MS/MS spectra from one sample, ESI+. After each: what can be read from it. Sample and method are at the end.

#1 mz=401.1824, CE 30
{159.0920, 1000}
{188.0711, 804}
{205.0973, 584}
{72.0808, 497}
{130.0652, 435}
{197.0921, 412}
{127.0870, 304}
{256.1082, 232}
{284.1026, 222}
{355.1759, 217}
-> Assigned ions: 205.0973 C11H13N2O2+, 188.0711 C11H10NO2+, 159.0920 C10H11N2+, 72.0808 C4H10N+. Likely formula C20H24N4O5 ([M+H]+, ion C20H25N4O5+). Estimated probability 0.82. Elutes at 9.9 min.

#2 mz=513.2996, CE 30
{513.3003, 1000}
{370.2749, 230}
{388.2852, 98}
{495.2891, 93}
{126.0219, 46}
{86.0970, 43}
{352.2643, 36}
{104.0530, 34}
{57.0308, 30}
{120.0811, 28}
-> Precursor loses H2O to 495.2891. Peaks explained: 495.2891 C26H43N2O5S+, 388.2852 C24H38NO3+, 370.2749 C24H36NO2+, 352.2643 C24H34NO+, 126.0219 C2H8NO3S+, 86.0970 C5H12N+. Likely formula C26H44N2O6S ([M+H]+, ion C26H45N2O6S+). Estimated probability 0.75. Elutes at 9.9 min.

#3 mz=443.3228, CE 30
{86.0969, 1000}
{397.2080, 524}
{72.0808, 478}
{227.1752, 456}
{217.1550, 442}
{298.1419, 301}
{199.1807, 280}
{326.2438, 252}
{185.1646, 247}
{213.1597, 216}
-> Assigned ions: 227.1752 C12H23N2O2+, 86.0969 C5H12N+, 72.0808 C4H10N+. Likely formula C22H42N4O5 ([M+H]+, ion C22H43N4O5+). Likely class: Polypeptides. Estimated probability 0.90. The spectrum may be mixed. Elutes at 9.7 min.

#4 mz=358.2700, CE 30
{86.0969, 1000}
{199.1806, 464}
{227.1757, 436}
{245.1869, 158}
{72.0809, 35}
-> Main product ions: 245.1869 C12H25N2O3+, 227.1757 C12H23N2O2+, 199.1806 C11H23N2O+, 86.0969 C5H12N+. Likely formula C18H35N3O4 ([M+H]+, ion C18H36N3O4+). Estimated probability 0.98. Elutes at 9.7 min.
Structure candidates for C18H35N3O4 [M+H]+, most likely first: Leu-leu-leu, CC(C)CC(N)C(=O)NC(CC(C)C)C(=O)NC(CC(C)C)C(=O)O: 15%; Ile-Ile-Ile, CCC(C)C(N)C(=O)NC(C(=O)NC(C(=O)O)C(C)CC)C(C)CC: 4%; something else: 81%

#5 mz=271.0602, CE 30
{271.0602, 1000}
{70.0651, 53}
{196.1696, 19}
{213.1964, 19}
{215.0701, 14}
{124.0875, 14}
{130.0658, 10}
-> Fragments with one fitting formula: 124.0875 C6H10N3+, 70.0651 C4H8N+. Commonly read as 70.0651 (proline immonium), though other structures fit. Elutes at 9.5 min.

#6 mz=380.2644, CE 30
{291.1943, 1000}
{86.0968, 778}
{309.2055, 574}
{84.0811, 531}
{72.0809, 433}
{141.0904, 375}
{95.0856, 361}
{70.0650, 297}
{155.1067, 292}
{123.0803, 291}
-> Tentative composition C18H38NO7+. This scan alone may not settle the call. Estimated probability 0.76. Elutes at 9.2 min.

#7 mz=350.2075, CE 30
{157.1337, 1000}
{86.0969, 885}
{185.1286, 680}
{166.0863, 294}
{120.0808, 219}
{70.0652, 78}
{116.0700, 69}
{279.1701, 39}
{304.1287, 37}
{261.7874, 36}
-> Fragment formulas: 185.1286 C9H17N2O2+, 166.0863 C9H12NO2+, 157.1337 C8H17N2O+, 120.0808 C8H10N+, 86.0969 C5H12N+, 70.0652 C4H8N+. [M+H]+ of C18H27N3O4; a weak lead is Ile-Ala-Phe, CCC(C)C(N)C(=O)NC(C)C(=O)NC(Cc1ccccc1)C(=O)O or something close to it. Likely class: Polypeptides. Estimated probability 0.53. Elutes at 9.4 min.
Structure candidates for C18H27N3O4 [M+H]+, most likely first: Ile-Ala-Phe, CCC(C)C(N)C(=O)NC(C)C(=O)NC(Cc1ccccc1)C(=O)O: 42%; Leu-Ala-Phe, CC(C)CC(N)C(=O)NC(C)C(=O)NC(Cc1ccccc1)C(=O)O: 6%; something else: 52%

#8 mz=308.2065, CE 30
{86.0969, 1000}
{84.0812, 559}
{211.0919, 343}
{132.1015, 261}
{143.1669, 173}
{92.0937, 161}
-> Tentative composition C14H30NO6+. Another ion of the same compound would help confirm this. Estimated probability 0.78. Elutes at 9.5 min.

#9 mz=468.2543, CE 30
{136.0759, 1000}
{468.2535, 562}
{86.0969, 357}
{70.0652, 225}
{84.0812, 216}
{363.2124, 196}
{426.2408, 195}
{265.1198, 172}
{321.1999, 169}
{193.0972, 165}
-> Tentative composition C22H35N4O7+. The selected precursor is its M+1 isotope peak. Estimated probability 0.70. Elutes at 9.3 min.

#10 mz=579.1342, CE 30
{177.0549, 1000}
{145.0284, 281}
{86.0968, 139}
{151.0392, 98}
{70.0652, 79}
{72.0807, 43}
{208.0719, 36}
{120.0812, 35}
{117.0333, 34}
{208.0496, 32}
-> Fragments with one fitting formula: 86.0968 C5H12N+, 70.0652 C4H8N+. Elutes at 9.5 min.

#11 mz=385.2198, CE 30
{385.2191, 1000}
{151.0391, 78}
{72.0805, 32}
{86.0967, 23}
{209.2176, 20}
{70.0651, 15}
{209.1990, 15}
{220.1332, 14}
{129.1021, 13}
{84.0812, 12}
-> Fragments with one fitting formula: 129.1021 C6H13N2O+, 86.0967 C5H12N+, 84.0812 C5H10N+, 72.0805 C4H10N+, 70.0651 C4H8N+. Commonly read as 86.0967 (leucine or isoleucine immonium), 84.0812 (lysine or pipecolate immonium), 70.0651 (proline immonium), though other structures fit. Elutes at 9.6 min.

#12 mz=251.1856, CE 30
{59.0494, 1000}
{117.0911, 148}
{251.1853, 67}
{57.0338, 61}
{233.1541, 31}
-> Fragments: 117.0911 C6H13O2+, 59.0494 C3H7O+, 57.0338 C3H5O+. [M+H]+ of C12H26O5; best candidate, uncertain: Tetrapropylene glycol, CC(O)COC(C)COC(C)COC(C)CO. Likely class: Organooxygen compounds. Estimated probability 0.53. Elutes at 9.1 min.
Structure candidates for C12H26O5 [M+H]+, most likely first: Tetrapropylene glycol, CC(O)COC(C)COC(C)COC(C)CO: 53%; CC(O)COCC(C)OC(C)COCC(C)O: 7%; 1-[2-[2-(2-hydroxypropoxy)propoxy]propoxy]propan-2-ol, CC(O)COCC(C)OCC(C)OCC(C)O: 6%; 3-[3-[3-(3-hydroxypropoxy)propoxy]propoxy]propan-1-ol, OCCCOCCCOCCCOCCCO: 4%; something else: 30%

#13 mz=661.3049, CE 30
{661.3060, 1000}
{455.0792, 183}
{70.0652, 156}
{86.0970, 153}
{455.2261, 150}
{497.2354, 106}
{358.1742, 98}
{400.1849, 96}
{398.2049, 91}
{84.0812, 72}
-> Likely formula C30H46N4O11 ([M+Na]+, ion C30H46N4NaO11+). This scan alone may not settle the call. Estimated probability 0.85. Elutes at 9.2 min.
Structure candidates for C30H46N4O11 [M+Na]+, most likely first: CC(C)CC(NC(=O)C(NCC(=O)C(O)C(O)C(O)CO)C(C)O)C(=O)NC(Cc1ccccc1)C(=O)N1CCCC1C(=O)O (in silico): 8%; CC(C)CC(NC(=O)C1CCCN1C(=O)C(NCC(=O)C(O)C(O)C(O)CO)C(C)O)C(=O)NC(Cc1ccccc1)C(=O)O (in silico): 6%; something else: 86%

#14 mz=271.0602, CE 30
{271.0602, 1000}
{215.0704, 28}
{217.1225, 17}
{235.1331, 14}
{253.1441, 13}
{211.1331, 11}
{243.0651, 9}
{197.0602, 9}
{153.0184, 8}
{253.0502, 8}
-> Precursor loses H2O to 253.0502, CO to 243.0651, C2H2O3 to 197.0602. Assigned ions: 243.0651 C14H11O4+, 215.0704 C13H11O3+, 197.0602 C13H9O2+, 153.0184 C7H5O4+. Composition C15H11O5+; not identified further. Elutes at 10.0 min.

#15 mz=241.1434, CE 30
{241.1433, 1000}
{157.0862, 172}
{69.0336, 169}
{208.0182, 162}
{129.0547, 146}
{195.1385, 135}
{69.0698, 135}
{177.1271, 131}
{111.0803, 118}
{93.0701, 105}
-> Precursor loses CH2O2 to 195.1385, CH2O2 + H2O to 177.1271. Fragment formulas: 157.0862 C8H13O3+, 129.0547 C6H9O3+, 69.0336 C4H5O+. Likely formula C13H20O4 ([M+H]+, ion C13H21O4+). Estimated probability 0.88. Elutes at 9.5 min.

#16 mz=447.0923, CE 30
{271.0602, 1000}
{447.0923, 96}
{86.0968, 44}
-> Precursor loses C6H8O6 to 271.0602. Likely formula C21H18O11 ([M+H]+, ion C21H19O11+). Estimated probability 0.86. Elutes at 9.7 min.

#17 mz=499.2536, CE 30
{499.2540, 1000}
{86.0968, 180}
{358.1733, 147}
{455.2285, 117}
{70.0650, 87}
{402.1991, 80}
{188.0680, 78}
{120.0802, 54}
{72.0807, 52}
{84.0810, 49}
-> Likely formula C24H36N4O6 ([M+Na]+, ion C24H36N4NaO6+). This scan alone may not settle the call. Estimated probability 0.90. Elutes at 9.7 min.
Structure candidates for C24H36N4O6 [M+Na]+, most likely first: CCC(C)C(N)C(=O)NC(C(=O)NC(Cc1ccccc1)C(=O)N1CCCC1C(=O)O)C(C)O (in silico): 8%; CCC(C)C(NC(=O)C(N)C(C)O)C(=O)NC(Cc1ccccc1)C(=O)N1CCCC1C(=O)O (in silico): 3%; something else: 89%

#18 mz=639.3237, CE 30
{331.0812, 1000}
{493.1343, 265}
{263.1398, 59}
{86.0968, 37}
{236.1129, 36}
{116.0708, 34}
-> Main product ions: 331.0812 C17H15O7+, 263.1398 C14H19N2O3+. Likely formula C30H46N4O11 ([M+H]+, ion C30H47N4O11+). Likely class: Carboxylic acids and derivatives. Estimated probability 0.89. The spectrum may be mixed. Elutes at 9.5 min.
Structure candidates for C30H46N4O11 [M+H]+, most likely first: CCC(C)C(NC(=O)C(NCC(=O)C(O)C(O)C(O)CO)C(C)O)C(=O)NC(Cc1ccccc1)C(=O)N1CCCC1C(=O)O (in silico): 9%; CC(C)CC(NC(=O)C(NCC(=O)C(O)C(O)C(O)CO)C(C)O)C(=O)NC(Cc1ccccc1)C(=O)N1CCCC1C(=O)O (in silico): 7%; something else: 84%

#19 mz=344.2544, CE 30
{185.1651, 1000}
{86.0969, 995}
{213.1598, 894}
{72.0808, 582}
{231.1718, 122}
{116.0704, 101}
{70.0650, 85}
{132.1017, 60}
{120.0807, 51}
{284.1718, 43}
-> Assigned ions: 213.1598 C11H21N2O2+, 185.1651 C10H21N2O+, 86.0969 C5H12N+, 72.0808 C4H10N+. [M+H]+ of C17H33N3O4; a weak lead is Val-Leu-Ile, CCC(C)C(NC(=O)C(CC(C)C)NC(=O)C(N)C(C)C)C(=O)O or something close to it. Likely class: Polypeptides. Estimated probability 0.51. Elutes at 9.2 min.
Structure candidates for C17H33N3O4 [M+H]+, most likely first: Val-Ile-Ile, CCC(C)C(NC(=O)C(NC(=O)C(N)C(C)C)C(C)CC)C(=O)O: 6%; Val-Ile-Leu, CCC(C)C(NC(=O)C(N)C(C)C)C(=O)NC(CC(C)C)C(=O)O: 4%; Val-Leu-Ile, CCC(C)C(NC(=O)C(CC(C)C)NC(=O)C(N)C(C)C)C(=O)O: 3%; something else: 87%

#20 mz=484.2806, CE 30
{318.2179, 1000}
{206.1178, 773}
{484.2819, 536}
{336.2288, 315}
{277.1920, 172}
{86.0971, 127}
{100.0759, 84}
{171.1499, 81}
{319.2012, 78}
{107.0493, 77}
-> Fragments: 336.2288 C18H30N3O3+, 318.2179 C18H28N3O2+, 206.1178 C12H16NO2+. [M+H]+ of C27H37N3O5; best candidate, uncertain: CC(=O)NCCCCN(CCCNC(=O)CCc1ccc(O)cc1)C(=O)CCc1ccc(O)cc1. Estimated probability 0.65. Elutes at 10.0 min.
Structure candidates for C27H37N3O5 [M+H]+, most likely first: CC(=O)NCCCCN(CCCNC(=O)CCc1ccc(O)cc1)C(=O)CCc1ccc(O)cc1: 65%; something else: 35%

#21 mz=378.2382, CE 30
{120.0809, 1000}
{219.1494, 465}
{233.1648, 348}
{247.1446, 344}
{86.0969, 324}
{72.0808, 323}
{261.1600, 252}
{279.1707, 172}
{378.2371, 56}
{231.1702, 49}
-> [M+H]+ of C20H31N3O4; a weak lead is Ile-Val-Phe, CCC(C)C(N)C(=O)NC(C(=O)NC(Cc1ccccc1)C(=O)O)C(C)C or something close to it. This scan alone may not settle the call. Estimated probability 0.51. Elutes at 9.7 min.
Structure candidates for C20H31N3O4 [M+H]+, most likely first: Ile-Val-Phe, CCC(C)C(N)C(=O)NC(C(=O)NC(Cc1ccccc1)C(=O)O)C(C)C: 36%; Leu-Val-Phe, CC(C)CC(N)C(=O)NC(C(=O)NC(Cc1ccccc1)C(=O)O)C(C)C: 4%; something else: 60%

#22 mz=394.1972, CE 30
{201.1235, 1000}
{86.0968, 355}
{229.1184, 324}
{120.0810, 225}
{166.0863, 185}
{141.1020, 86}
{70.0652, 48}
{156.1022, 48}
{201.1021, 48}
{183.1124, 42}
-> Assigned ions: 201.1235 C9H17N2O3+, 86.0968 C5H12N+. [M+H]+ of C19H27N3O6; a weak lead is Asp-Ile-Phe, CCC(C)C(NC(=O)C(N)CC(=O)O)C(=O)NC(Cc1ccccc1)C(=O)O or something close to it. Estimated probability 0.52. Elutes at 9.6 min.
Structure candidates for C19H27N3O6 [M+H]+, most likely first: Asp-Ile-Phe, CCC(C)C(NC(=O)C(N)CC(=O)O)C(=O)NC(Cc1ccccc1)C(=O)O: 52%; Asp-Leu-Phe, CC(C)CC(NC(=O)C(N)CC(=O)O)C(=O)NC(Cc1ccccc1)C(=O)O: 7%; something else: 41%

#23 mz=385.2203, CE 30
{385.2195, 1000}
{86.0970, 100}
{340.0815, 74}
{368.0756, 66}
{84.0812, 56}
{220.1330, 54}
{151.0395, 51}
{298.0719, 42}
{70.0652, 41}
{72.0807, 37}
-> Fragments with one fitting formula: 86.0970 C5H12N+, 84.0812 C5H10N+, 72.0807 C4H10N+, 70.0652 C4H8N+. Commonly read as 86.0970 (leucine or isoleucine immonium), 84.0812 (lysine or pipecolate immonium), 70.0652 (proline immonium), though other structures fit. Elutes at 9.4 min.

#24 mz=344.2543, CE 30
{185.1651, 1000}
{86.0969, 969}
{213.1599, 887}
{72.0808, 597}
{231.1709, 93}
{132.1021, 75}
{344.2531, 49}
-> Fragment formulas: 213.1599 C11H21N2O2+, 185.1651 C10H21N2O+, 86.0969 C5H12N+, 72.0808 C4H10N+. [M+H]+ of C17H33N3O4; a weak lead is Val-Leu-Ile, CCC(C)C(NC(=O)C(CC(C)C)NC(=O)C(N)C(C)C)C(=O)O or something close to it. Likely class: Polypeptides. Estimated probability 0.52. Elutes at 9.1 min.
Structure candidates for C17H33N3O4 [M+H]+, most likely first: Val-Ile-Ile, CCC(C)C(NC(=O)C(NC(=O)C(N)C(C)C)C(C)CC)C(=O)O: 6%; Val-Ile-Leu, CCC(C)C(NC(=O)C(N)C(C)C)C(=O)NC(CC(C)C)C(=O)O: 4%; Val-Leu-Ile, CCC(C)C(NC(=O)C(CC(C)C)NC(=O)C(N)C(C)C)C(=O)O: 3%; something else: 87%

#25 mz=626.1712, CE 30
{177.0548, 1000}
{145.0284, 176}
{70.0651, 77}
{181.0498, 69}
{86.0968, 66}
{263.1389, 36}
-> Likely formula C27H28O16 ([M+NH4]+, ion C27H32NO16+). Estimated probability 0.75. Elutes at 9.6 min.

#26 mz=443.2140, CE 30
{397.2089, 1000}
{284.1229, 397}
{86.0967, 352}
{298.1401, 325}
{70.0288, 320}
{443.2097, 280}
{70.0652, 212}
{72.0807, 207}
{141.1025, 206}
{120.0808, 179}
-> Precursor loses CH2O2 to 397.2089. Fragments: 397.2089 C18H29N4O6+, 298.1401 C13H20N3O5+, 86.0967 C5H12N+, 72.0807 C4H10N+, 70.0652 C4H8N+, 70.0288 C3H4NO+. Likely formula C19H30N4O8 ([M+H]+, ion C19H31N4O8+). Estimated probability 0.74. Elutes at 9.6 min.

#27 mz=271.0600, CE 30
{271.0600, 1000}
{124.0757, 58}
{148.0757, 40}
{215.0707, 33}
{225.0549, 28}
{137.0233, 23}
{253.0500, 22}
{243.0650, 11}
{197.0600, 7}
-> Precursor loses H2O to 253.0500, CO to 243.0650, CH2O2 to 225.0549, C2H2O3 to 197.0600. Peaks explained: 253.0500 C15H9O4+, 225.0549 C14H9O3+, 215.0707 C13H11O3+, 137.0233 C7H5O3+. Composition C15H11O5+; not identified further. Possibly formed in the source. Estimated probability 1.00. Elutes at 9.6 min.

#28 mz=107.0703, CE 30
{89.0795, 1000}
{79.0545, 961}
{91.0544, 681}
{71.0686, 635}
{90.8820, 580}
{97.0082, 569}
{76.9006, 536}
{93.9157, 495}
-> Tentative composition C4H11O3+. This scan alone may not settle the call. Much of the strong signal is not assigned to this ion. Elutes at 9.4 min.

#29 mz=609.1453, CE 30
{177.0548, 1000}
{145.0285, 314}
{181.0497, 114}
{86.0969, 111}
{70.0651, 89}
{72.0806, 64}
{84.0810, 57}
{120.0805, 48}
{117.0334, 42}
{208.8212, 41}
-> Fragments with one fitting formula: 86.0969 C5H12N+, 84.0810 C5H10N+, 72.0806 C4H10N+, 70.0651 C4H8N+. Elutes at 9.2 min.

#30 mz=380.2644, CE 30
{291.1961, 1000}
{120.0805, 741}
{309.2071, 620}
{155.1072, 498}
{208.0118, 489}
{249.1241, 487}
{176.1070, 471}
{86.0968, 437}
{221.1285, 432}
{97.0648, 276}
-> Tentative composition C18H38NO7+. This scan alone may not settle the call. Estimated probability 0.76. Elutes at 9.3 min.

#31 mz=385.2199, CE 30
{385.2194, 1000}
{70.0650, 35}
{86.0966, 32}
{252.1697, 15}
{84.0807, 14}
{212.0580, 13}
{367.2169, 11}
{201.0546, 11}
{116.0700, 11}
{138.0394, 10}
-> Fragments with one fitting formula: 86.0966 C5H12N+, 84.0807 C5H10N+, 70.0650 C4H8N+. Commonly read as 86.0966 (leucine or isoleucine immonium), 84.0807 (lysine or pipecolate immonium), 70.0650 (proline immonium), though other structures fit. Elutes at 9.2 min.

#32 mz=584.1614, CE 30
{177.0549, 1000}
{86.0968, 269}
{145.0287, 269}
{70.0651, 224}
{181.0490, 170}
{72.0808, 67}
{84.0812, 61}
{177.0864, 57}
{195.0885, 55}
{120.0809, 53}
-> Peaks explained: 181.0490 C9H9O4+, 177.0549 C10H9O3+, 145.0287 C9H5O2+. Tentative composition C25H30NO15+. Estimated probability 0.87. Elutes at 9.2 min.

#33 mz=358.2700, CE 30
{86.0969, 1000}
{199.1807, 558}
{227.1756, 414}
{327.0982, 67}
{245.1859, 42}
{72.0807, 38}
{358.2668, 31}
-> Peaks explained: 199.1807 C11H23N2O+, 86.0969 C5H12N+. Likely formula C18H35N3O4 ([M+H]+, ion C18H36N3O4+). Estimated probability 0.98. Elutes at 9.9 min.
Structure candidates for C18H35N3O4 [M+H]+, most likely first: Leu-leu-leu, CC(C)CC(N)C(=O)NC(CC(C)C)C(=O)NC(CC(C)C)C(=O)O: 15%; Ile-Ile-Ile, CCC(C)C(N)C(=O)NC(C(=O)NC(C(=O)O)C(C)CC)C(C)CC: 4%; something else: 81%

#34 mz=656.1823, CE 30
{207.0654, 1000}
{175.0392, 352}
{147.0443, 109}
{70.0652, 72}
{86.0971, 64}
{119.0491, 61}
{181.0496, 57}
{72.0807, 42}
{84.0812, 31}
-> Peaks explained: 207.0654 C11H11O4+, 181.0496 C9H9O4+, 175.0392 C10H7O3+, 147.0443 C9H7O2+, 119.0491 C8H7O+. Likely formula C28H30O17 ([M+NH4]+, ion C28H34NO17+). Likely class: Organooxygen compounds. Estimated probability 0.75. Elutes at 10.0 min.

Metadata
Instrument: Thermo Q Exactive Orbitrap
Sample metadata: run type: pooled QC; material: Feces; chromatography: Reversed phase; Thermo Hypersil GOLD aQ (100 x 2.1mm,1.9um)
Title: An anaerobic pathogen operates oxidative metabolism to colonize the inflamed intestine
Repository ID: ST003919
